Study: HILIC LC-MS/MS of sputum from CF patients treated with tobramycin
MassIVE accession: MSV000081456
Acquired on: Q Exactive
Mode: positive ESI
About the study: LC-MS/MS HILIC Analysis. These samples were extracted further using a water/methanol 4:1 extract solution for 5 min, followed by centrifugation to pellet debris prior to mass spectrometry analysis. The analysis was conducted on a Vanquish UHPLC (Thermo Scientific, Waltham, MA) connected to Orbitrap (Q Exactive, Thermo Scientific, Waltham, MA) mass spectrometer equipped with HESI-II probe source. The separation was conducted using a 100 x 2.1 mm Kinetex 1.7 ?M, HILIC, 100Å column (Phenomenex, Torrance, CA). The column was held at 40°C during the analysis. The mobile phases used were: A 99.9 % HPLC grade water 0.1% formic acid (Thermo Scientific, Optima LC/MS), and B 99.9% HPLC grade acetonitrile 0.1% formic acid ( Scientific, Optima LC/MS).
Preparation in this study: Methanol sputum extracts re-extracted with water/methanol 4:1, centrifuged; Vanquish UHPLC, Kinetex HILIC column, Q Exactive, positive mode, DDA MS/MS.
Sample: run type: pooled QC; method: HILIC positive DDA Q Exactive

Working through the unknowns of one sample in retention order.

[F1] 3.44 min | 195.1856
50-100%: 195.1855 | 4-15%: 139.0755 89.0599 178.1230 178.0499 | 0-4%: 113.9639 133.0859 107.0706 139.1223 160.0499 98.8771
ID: Mass differences fit C4H8 to 139.1223.

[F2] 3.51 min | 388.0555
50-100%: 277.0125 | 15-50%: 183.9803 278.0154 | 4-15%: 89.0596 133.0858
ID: Small ions: 133.0858 C6H13O3+, 89.0596 C4H9O2+.

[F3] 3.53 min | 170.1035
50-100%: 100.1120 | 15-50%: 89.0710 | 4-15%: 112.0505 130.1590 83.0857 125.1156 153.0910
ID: Small ions: 112.0505 C4H6N3O+, 100.1120 C6H14N+, 89.0710 C3H9N2O+.

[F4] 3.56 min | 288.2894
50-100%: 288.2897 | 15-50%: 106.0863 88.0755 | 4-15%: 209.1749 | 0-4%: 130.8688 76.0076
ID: Fragment formulas: 106.0863 C4H12NO2+, 88.0755 C4H10NO+. The ion is C17H38NO2+.
Candidates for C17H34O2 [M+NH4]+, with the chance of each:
- Methyl hexadecanoate, CCCCCCCCCCCCCCCC(=O)OC, p=0.30
- FA 17:0, CCCCCCCCCCCCCCCCC(=O)O, p=0.15
- other, p=0.55

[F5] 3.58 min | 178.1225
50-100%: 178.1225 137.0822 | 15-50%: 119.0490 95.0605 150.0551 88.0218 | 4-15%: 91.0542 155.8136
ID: Mass differences fit C3H9N to 119.0490. The ion is C11H16NO+. A better scan would help confirm this.

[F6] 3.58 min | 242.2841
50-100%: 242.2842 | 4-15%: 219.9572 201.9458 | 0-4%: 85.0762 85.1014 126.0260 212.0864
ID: The ion is C16H36N+.

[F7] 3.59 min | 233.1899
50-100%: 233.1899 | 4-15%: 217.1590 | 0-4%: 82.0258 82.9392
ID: C16H25O+; most likely C16H24O as [M+H]+. No structure assigned.
Candidates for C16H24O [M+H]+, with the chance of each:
- 1-(2,6,6-Trimethyl-2-cyclohexen-1-yl)-1,6-heptadien-3-one, C=CCCC(=O)C=CC1C(C)=CCCC1(C)C, p=0.19
- 4-[(4-tert-butylphenyl)methyl]oxane, CC(C)(C)c1ccc(CC2CCOCC2)cc1, p=0.04
- other, p=0.77

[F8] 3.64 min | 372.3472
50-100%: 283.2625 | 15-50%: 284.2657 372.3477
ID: Likely 2-hexadecanoyloxyethyl-(2-hydroxyethyl)-dimethylazanium, CCCCCCCCCCCCCCCC(=O)OCC[N+](C)(C)CCO or a close isomer (C22H46NO3, [M]+).
Candidates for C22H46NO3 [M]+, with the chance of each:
- 2-hexadecanoyloxyethyl-(2-hydroxyethyl)-dimethylazanium, CCCCCCCCCCCCCCCC(=O)OCC[N+](C)(C)CCO, p=0.82
- other, p=0.18

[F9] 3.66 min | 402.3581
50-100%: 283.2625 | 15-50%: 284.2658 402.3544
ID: The ion is C23H48NO4+. A better scan would help confirm this.

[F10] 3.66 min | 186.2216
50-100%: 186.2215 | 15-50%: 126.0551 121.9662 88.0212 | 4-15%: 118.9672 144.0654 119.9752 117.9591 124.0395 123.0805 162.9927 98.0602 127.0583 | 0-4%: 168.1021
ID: Best ion formula, uncertain: C12H28N+. Some main peaks are unassigned, so the spectrum may be mixed.

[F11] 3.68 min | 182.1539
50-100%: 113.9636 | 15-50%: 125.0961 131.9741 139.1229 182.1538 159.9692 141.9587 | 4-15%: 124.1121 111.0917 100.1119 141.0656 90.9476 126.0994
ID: Assigned ions: 125.0961 C8H13O+, 124.1121 C8H14N+, 100.1119 C6H14N+. C11H20NO+; most likely C11H19NO as [M+H]+. No structure assigned. Some main peaks are unassigned, so the spectrum may be mixed.

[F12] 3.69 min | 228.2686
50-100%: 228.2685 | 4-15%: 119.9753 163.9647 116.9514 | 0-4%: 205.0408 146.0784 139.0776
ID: Best ion formula, uncertain: C15H34N+.

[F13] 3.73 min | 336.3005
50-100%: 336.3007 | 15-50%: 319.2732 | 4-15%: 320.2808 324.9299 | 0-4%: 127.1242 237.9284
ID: Mass differences fit NH3 to 319.2732. C20H38N3O+; most likely C20H37N3O as [M+H]+. No structure assigned.

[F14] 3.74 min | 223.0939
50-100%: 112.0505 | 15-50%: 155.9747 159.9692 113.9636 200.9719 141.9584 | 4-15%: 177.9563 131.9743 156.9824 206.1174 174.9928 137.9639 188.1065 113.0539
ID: The ion is C8H11N6O2+. Some main peaks are unassigned, so the spectrum may be mixed.

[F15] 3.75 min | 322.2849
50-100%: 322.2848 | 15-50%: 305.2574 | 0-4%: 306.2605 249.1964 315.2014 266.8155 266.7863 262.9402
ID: Mass differences fit NH3 to 305.2574. C19H36N3O+; most likely C19H35N3O as [M+H]+. No structure assigned. A better scan would help confirm this.

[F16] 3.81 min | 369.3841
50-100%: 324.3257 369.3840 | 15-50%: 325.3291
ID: Mass differences fit C2H7N to 324.3257. Likely Stearamidopropyl dimethylamine, CCCCCCCCCCCCCCCCCC(=O)NCCCN(C)C or a close isomer (C23H48N2O, [M+H]+).
Candidates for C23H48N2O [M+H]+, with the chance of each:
- Stearamidopropyl dimethylamine, CCCCCCCCCCCCCCCCCC(=O)NCCCN(C)C, p=0.80
- other, p=0.20

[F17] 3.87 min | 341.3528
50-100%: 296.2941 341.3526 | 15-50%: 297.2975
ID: Mass differences fit C2H7N to 296.2941. Likely N-[3-(dimethylamino)propyl]hexadecanamide, CCCCCCCCCCCCCCCC(=O)NCCCN(C)C or a close isomer (C21H44N2O, [M+H]+).
Candidates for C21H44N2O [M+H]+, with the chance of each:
- N-[3-(dimethylamino)propyl]hexadecanamide, CCCCCCCCCCCCCCCC(=O)NCCCN(C)C, p=0.71
- other, p=0.29

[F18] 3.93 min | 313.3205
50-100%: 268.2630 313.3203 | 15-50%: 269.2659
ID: Mass differences fit C2H7N to 268.2630. C19H41N2O+; most likely C19H40N2O as [M+H]+. No structure assigned.
Candidates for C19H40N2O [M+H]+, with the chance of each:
- N-[3-(dimethylamino)propyl]tetradecanamide, CCCCCCCCCCCCCC(=O)NCCCN(C)C, p=0.43
- N-[2-(dimethylamino)ethyl]pentadecanamide, CCCCCCCCCCCCCCC(=O)NCCN(C)C, p=0.11
- N-[2-(dimethylamino)ethyl]-N-methyltetradecanamide, CCCCCCCCCCCCCC(=O)N(C)CCN(C)C, p=0.05
- other, p=0.41

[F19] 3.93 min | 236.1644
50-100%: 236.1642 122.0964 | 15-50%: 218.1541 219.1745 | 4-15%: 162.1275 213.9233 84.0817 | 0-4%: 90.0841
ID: Mass differences fit H2O to 218.1541. Fragment formulas: 218.1541 C14H20NO+, 162.1275 C11H16N+, 122.0964 C8H12N+, 84.0817 C5H10N+. C14H22NO2+; most likely C14H21NO2 as [M+H]+. No structure assigned.

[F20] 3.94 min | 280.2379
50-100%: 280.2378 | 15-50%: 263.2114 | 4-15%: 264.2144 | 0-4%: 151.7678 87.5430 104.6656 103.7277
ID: Mass differences fit NH3 to 263.2114. C16H30N3O+; most likely C16H29N3O as [M+H]+. No structure assigned. A better scan would help confirm this.

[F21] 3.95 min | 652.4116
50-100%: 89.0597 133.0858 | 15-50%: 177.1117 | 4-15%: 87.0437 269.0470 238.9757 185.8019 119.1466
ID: Main product ions: 177.1117 C8H17O4+, 133.0858 C6H13O3+, 89.0597 C4H9O2+. [M+NH4]+ of C28H58O15, probably HO-PEG14-OH, OCCOCCOCCOCCOCCOCCOCCOCCOCCOCCOCCOCCOCCOCCO.
Candidates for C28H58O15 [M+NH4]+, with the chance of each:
- HO-PEG14-OH, OCCOCCOCCOCCOCCOCCOCCOCCOCCOCCOCCOCCOCCOCCO, p=0.85
- other, p=0.15

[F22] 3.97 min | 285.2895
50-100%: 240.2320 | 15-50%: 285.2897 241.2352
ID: Mass differences fit C2H7N to 240.2320. C17H37N2O+; most likely C17H36N2O as [M+H]+. No structure assigned.
Candidates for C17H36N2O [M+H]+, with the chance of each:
- N-[2-(dimethylamino)ethyl]tridecanamide, CCCCCCCCCCCCC(=O)NCCN(C)C, p=0.37
- N-[3-(Dimethylamino)propyl]dodecanamide, CCCCCCCCCCCC(=O)NCCCN(C)C, p=0.23
- N-[3-(ethylamino)propyl]dodecanamide, CCCCCCCCCCCC(=O)NCCCNCC, p=0.08
- other, p=0.32

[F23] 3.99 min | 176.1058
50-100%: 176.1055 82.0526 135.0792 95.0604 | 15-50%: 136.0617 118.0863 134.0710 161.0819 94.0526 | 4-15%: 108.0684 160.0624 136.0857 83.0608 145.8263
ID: Small ions: 161.0819 C8H9N4+, 134.0710 C7H8N3+.

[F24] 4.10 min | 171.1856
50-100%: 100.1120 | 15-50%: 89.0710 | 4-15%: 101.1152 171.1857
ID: C10H23N2+; most likely C10H22N2 as [M+H]+. No structure assigned.

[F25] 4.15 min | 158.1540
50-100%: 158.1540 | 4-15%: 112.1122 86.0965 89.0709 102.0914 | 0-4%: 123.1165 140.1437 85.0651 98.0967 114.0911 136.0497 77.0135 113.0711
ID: Mass differences fit H2O to 140.1437, H2O + NH3 to 123.1165, C2H6O to 112.1122, C4H8 to 102.0914. Peaks explained: 140.1437 C9H18N+, 123.1165 C9H15+, 112.1122 C7H14N+, 102.0914 C5H12NO+, 86.0965 C5H12N+, 85.0651 C5H9O+. C9H20NO+; most likely C9H19NO as [M+H]+. No structure assigned.
Candidates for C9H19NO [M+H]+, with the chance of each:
- 2,2,6,6-Tetramethyl-4-piperidinol, CC1(C)CC(O)CC(C)(C)N1, p=0.17
- other, p=0.83

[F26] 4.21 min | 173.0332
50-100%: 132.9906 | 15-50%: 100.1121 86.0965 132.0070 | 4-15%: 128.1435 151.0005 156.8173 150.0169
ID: No annotation.

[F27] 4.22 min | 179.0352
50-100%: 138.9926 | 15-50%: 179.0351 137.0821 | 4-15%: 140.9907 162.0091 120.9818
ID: Reads as iron adduct ion (FeC3H13N3O2+).

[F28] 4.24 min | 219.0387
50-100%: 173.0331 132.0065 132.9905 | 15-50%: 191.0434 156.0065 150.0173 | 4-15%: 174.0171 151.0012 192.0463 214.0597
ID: Mass differences fit CO to 191.0434, CH3NO to 174.0171, CH2O2 to 173.0331.

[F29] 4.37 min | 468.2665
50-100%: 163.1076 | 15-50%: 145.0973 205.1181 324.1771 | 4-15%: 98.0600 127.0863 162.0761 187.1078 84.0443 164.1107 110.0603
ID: Fragments: 324.1771 C12H26N3O7+, 205.1181 C8H17N2O4+, 163.1076 C6H15N2O3+, 145.0973 C6H13N2O2+. [M+H]+ of C18H37N5O9, probably Tobramycin, NCC1OC(OC2C(N)CC(N)C(OC3OC(CO)C(O)C(N)C3O)C2O)C(N)CC1O.
Candidates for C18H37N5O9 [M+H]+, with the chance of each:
- Tobramycin, NCC1OC(OC2C(N)CC(N)C(OC3OC(CO)C(O)C(N)C3O)C2O)C(N)CC1O, p=0.89
- other, p=0.11
